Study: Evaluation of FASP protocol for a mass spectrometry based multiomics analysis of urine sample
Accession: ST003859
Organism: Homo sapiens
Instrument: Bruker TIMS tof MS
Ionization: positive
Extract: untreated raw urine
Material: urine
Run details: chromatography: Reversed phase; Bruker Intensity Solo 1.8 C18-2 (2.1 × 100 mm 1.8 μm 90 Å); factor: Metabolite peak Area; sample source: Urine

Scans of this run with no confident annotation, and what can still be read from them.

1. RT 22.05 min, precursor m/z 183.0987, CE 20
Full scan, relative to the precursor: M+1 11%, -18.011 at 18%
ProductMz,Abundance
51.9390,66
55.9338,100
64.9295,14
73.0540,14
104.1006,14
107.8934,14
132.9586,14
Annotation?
Tentative composition C6H11N6O+. Some main peaks are unassigned, so the spectrum may be mixed.

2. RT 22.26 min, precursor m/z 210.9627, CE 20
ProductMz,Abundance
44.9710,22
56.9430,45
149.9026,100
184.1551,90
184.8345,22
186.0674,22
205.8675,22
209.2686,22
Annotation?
Likely inorganic or metal-containing ion. (p = 0.65)

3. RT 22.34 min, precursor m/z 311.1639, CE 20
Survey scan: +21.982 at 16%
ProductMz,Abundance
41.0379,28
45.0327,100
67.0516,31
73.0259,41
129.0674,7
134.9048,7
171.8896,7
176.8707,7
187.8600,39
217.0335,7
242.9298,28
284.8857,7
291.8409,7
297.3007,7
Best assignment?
Small ions: 45.0327 C2H5O+, 41.0379 C3H5+. Formula: undetermined. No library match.

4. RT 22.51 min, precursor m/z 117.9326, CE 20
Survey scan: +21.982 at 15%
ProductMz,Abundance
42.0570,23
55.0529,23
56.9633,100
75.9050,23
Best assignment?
Likely inorganic or metal-containing ion. (p = 0.65)

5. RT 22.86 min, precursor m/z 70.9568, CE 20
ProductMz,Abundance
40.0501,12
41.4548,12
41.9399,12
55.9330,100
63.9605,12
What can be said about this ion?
Likely inorganic or metal-containing ion. (p = 0.65)

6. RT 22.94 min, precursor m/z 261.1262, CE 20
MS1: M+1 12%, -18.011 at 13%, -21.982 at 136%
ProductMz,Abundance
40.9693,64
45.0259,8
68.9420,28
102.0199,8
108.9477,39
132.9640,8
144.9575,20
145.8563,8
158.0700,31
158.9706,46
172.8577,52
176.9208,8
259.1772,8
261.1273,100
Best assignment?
Tentative composition C10H22NaO6+. This ion alone may not settle the call. Some main peaks are unassigned, so the spectrum may be mixed.

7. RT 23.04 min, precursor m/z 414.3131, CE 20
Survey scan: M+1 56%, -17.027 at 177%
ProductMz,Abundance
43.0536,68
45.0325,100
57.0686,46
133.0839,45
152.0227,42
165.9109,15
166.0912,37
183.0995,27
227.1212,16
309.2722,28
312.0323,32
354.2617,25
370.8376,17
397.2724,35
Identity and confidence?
Small ions: 57.0686 C4H9+, 45.0325 C2H5O+, 43.0536 C3H7+. Formula: undetermined. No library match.

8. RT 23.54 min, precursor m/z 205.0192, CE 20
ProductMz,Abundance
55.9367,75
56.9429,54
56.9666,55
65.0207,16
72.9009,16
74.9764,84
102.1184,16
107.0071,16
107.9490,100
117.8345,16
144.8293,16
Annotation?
Likely inorganic or metal-containing ion. (p = 0.65)

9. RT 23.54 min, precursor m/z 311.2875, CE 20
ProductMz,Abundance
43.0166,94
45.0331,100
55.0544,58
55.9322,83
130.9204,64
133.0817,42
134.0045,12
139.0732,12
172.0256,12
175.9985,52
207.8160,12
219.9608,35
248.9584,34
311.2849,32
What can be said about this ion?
Small ions: 55.0544 C4H7+, 45.0331 C2H5O+, 43.0166 C2H3O+. Formula: undetermined. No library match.

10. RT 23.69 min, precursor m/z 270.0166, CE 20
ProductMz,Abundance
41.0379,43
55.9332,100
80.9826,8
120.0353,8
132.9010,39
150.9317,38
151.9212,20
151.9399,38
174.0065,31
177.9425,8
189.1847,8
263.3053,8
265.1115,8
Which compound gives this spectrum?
Likely inorganic or metal-containing ion. (p = 0.65)

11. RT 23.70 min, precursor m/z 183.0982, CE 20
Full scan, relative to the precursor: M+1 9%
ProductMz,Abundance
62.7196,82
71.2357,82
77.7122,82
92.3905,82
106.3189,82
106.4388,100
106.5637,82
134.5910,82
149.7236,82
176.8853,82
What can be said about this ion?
Tentative composition C10H15O3+. This scan alone may not settle the call. Some main peaks are unassigned, so the spectrum may be mixed.

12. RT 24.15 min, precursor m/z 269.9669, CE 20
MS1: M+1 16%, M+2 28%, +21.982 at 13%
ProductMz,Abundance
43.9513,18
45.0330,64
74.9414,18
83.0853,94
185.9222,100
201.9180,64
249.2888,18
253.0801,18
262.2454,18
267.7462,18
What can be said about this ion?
Small ions: 45.0330 C2H5O+. Formula: undetermined. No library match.

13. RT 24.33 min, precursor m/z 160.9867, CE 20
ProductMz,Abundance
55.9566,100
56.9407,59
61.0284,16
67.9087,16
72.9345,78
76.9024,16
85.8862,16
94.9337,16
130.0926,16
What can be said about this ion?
Likely inorganic or metal-containing ion. (p = 0.65)

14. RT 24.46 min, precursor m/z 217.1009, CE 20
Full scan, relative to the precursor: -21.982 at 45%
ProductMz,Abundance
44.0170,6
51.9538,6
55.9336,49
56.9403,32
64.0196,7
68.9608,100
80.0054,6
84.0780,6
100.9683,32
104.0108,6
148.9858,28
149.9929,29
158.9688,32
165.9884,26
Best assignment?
Likely inorganic or metal-containing ion. This scan alone may not settle the call. (p = 0.73)

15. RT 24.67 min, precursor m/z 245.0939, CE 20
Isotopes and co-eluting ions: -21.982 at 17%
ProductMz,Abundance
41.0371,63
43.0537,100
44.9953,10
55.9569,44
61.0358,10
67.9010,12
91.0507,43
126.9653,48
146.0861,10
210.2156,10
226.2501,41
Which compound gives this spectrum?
Small ions: 43.0537 C3H7+, 41.0371 C3H5+. Formula: undetermined. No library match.
